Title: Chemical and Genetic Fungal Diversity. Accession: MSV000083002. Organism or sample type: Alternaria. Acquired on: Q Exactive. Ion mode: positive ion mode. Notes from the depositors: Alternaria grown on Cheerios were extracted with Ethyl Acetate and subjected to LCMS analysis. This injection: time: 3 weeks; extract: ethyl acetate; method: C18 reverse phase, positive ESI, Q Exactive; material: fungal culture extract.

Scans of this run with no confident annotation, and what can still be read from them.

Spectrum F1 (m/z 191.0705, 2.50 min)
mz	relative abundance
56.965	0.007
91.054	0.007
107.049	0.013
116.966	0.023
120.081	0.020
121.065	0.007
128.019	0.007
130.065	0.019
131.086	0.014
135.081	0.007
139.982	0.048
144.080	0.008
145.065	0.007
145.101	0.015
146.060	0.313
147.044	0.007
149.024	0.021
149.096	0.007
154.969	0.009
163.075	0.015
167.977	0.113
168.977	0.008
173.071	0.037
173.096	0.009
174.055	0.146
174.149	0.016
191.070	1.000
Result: Tentative composition C11H11O3+. This scan alone may not settle the call.

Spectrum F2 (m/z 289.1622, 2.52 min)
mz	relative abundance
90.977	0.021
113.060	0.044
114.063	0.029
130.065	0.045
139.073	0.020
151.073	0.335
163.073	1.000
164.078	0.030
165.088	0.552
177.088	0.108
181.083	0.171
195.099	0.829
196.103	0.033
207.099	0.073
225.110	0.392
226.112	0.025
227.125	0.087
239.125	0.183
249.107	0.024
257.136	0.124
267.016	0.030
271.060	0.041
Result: Tentative composition C10H21N6O4+. Likely class: Organooxygen compounds.
Fragment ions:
  257.136 C9H17N6O3+ loss of CH4O
  239.125 C9H15N6O2+ loss of CH6O2
  227.125 C8H15N6O2+ loss of C2H6O2
  225.110 C8H13N6O2+ loss of C2H8O2
  207.099 C8H11N6O+ loss of C2H10O3
  195.099 C7H11N6O+ loss of C3H10O3
  177.088 C7H9N6+
  113.060 C6H9O2+

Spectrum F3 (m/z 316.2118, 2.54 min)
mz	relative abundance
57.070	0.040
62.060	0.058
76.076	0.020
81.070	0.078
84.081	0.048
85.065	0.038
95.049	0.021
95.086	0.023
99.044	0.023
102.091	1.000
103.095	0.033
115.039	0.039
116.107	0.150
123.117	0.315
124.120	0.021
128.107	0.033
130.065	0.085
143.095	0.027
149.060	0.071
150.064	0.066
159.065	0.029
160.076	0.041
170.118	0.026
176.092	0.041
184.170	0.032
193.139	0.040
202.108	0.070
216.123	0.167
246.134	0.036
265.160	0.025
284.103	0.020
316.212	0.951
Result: [M+H]+ of C16H29NO5; a weak lead is COC(=O)CCC(=O)OCCN1C(C)(C)CC(O)CC1(C)C or something close to it.
Chance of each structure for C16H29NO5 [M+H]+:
  COC(=O)CCC(=O)OCCN1C(C)(C)CC(O)CC1(C)C 0.20
  C=C(CC(=O)OC)OOCCN1C(C)(C)CC(O)CC1(C)C 0.06
  COC(=O)CCC(=O)OCCN1C(C)(C)CCC(O)C1(C)C 0.05
  COC(=O)CCC(=O)OC1CC(C)(C)N(CCO)C(C)(C)C1 (in silico) 0.03
  something else 0.66
Fragment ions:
  316.212 precursor
  216.123 C10H18NO4+
  202.108 C9H16NO4+
  176.092 C7H14NO4+
  160.076 C10H10NO+
  149.060 C9H9O2+
  130.065 C9H8N+
  116.107 C6H14NO+
  102.091 C5H12NO+
  84.081 C5H10N+
  81.070 C6H9+
  62.060 C2H8NO+

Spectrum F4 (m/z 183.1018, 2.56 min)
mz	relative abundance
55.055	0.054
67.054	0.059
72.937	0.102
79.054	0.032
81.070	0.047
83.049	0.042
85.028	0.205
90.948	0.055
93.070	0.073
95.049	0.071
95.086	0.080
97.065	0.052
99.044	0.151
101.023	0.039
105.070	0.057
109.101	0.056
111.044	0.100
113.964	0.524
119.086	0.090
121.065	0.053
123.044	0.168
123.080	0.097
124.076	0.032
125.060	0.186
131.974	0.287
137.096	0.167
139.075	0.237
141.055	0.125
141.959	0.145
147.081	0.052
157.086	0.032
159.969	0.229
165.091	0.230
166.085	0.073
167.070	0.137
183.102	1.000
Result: Likely formula C10H14O3 ([M+H]+, ion C10H15O3+).
Chance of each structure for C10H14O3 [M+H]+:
  Ramulosin, CC1CC2CCCC(O)=C2C(=O)O1 0.10
  something else 0.90
Fragment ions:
  183.102 precursor
  167.070 C9H11O3+ loss of CH4
  165.091 C10H13O2+ loss of H2O
  157.086 C8H13O3+ loss of C2H2
  147.081 C10H11O+ loss of 2 H2O
  141.055 C7H9O3+ loss of C3H6
  139.075 C8H11O2+ loss of C2H4O
  137.096 C9H13O+ loss of CH2O2
  125.060 C7H9O2+ loss of C3H6O
  123.080 C8H11O+ loss of C2H4O2
  123.044 C7H7O2+ loss of C3H8O
  121.065 C8H9O+ loss of C2H6O2
  119.086 C9H11+ loss of CH2O2 + H2O
  111.044 C6H7O2+ loss of C4H8O
  109.101 C8H13+ loss of C2H2O3
  105.070 C8H9+ loss of C2H6O3
  101.023 C4H5O3+ loss of C6H10
  99.044 C5H7O2+ loss of C5H8O
  97.065 C6H9O+ loss of C4H6O2
  95.086 C7H11+ loss of C3H4O3
  95.049 C6H7O+ loss of C4H8O2
  93.070 C7H9+ loss of C3H6O3
  85.028 C4H5O2+ loss of C6H10O
  83.049 C5H7O+
  81.070 C6H9+
  79.054 C6H7+
  67.054 C5H7+
  55.055 C4H7+

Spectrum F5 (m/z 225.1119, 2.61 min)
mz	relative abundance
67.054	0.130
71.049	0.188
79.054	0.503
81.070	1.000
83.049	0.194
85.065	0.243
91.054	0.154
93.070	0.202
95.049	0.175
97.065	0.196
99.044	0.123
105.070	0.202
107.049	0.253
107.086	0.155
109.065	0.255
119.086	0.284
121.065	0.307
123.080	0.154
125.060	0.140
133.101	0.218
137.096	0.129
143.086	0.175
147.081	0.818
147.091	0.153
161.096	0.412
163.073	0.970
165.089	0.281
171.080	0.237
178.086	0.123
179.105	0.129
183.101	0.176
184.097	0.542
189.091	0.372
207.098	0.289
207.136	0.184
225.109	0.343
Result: Likely formula C12H16O4 ([M+H]+, ion C12H17O4+).
Fragment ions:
  189.091 C12H13O2+ loss of 2 H2O
  183.101 C10H15O3+ loss of C2H2O
  171.080 C12H11O+ loss of 3 H2O
  161.096 C11H13O+ loss of CH2O2 + H2O
  147.081 C10H11O+ loss of C2H6O3
  143.086 C11H11+ loss of CH6O4
  137.096 C9H13O+ loss of C3H4O3
  125.060 C7H9O2+
  123.080 C8H11O+
  121.065 C8H9O+
  119.086 C9H11+
  109.065 C7H9O+
  107.086 C8H11+
  107.049 C7H7O+
  105.070 C8H9+
  99.044 C5H7O2+
  97.065 C6H9O+
  95.049 C6H7O+
  93.070 C7H9+
  91.054 C7H7+
  85.065 C5H9O+
  83.049 C5H7O+
  81.070 C6H9+
  79.054 C6H7+
  71.049 C4H7O+
  67.054 C5H7+

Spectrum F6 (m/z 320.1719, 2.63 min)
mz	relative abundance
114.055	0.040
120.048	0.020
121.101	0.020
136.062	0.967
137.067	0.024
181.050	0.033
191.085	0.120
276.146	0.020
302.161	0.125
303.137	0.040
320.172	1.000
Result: Likely formula C15H21N5O3 ([M+H]+, ion C15H22N5O3+). Likely class: Imidazopyrimidines.
Chance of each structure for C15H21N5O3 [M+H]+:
  O=C(O)CCCCCCCCC(=O)Nc1ncnc2nc[nH]c12 (in silico) 0.14
  something else 0.86
Fragment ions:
  320.172 precursor
  302.161 C15H20N5O2+ loss of H2O
  136.062 C5H6N5+
  114.055 C5H8NO2+

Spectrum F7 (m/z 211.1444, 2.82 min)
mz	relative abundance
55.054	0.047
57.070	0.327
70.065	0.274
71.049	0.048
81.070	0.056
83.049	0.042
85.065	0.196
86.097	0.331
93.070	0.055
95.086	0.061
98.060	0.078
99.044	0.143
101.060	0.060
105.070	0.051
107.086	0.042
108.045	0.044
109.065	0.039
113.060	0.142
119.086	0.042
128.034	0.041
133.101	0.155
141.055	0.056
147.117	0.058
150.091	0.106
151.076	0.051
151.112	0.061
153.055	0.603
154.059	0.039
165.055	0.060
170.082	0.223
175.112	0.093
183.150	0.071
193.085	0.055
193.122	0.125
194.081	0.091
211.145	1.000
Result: Likely formula C11H18N2O2 ([M+H]+, ion C11H19N2O2+).
Chance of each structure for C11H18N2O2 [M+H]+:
  Cyclo(proline-leucine), CC(C)CC1NC(=O)C2CCCN2C1=O 0.27
  CC(C)CC1C(=O)NC2CCCN2C1=O 0.04
  something else 0.69
Fragment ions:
  211.145 precursor
  183.150 C10H19N2O+ loss of CO
  151.112 C10H15O+ loss of CH4N2O
  151.076 C9H11O2+ loss of C2H8N2
  150.091 C9H12NO+ loss of C2H7NO
  119.086 C9H11+ loss of C2H8N2O2
  113.060 C6H9O2+ loss of C5H10N2
  109.065 C7H9O+
  108.045 C6H6NO+
  107.086 C8H11+
  105.070 C8H9+
  101.060 C5H9O2+
  99.044 C5H7O2+
  98.060 C5H8NO+
  95.086 C7H11+
  93.070 C7H9+
  86.097 C5H12N+
  85.065 C5H9O+
  83.049 C5H7O+
  81.070 C6H9+
  71.049 C4H7O+
  70.065 C4H8N+
  57.070 C4H9+
  55.054 C4H7+

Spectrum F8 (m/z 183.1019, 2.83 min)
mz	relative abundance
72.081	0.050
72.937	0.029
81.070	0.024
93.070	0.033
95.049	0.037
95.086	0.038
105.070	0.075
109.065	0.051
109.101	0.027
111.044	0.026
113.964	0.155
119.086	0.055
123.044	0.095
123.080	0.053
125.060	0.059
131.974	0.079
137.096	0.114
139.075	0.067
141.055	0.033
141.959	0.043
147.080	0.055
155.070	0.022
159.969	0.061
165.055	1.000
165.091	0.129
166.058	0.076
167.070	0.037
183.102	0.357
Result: Composition C10H15O3+; not identified further. Possibly formed in the source. Some main peaks are unassigned, so the spectrum may be mixed.
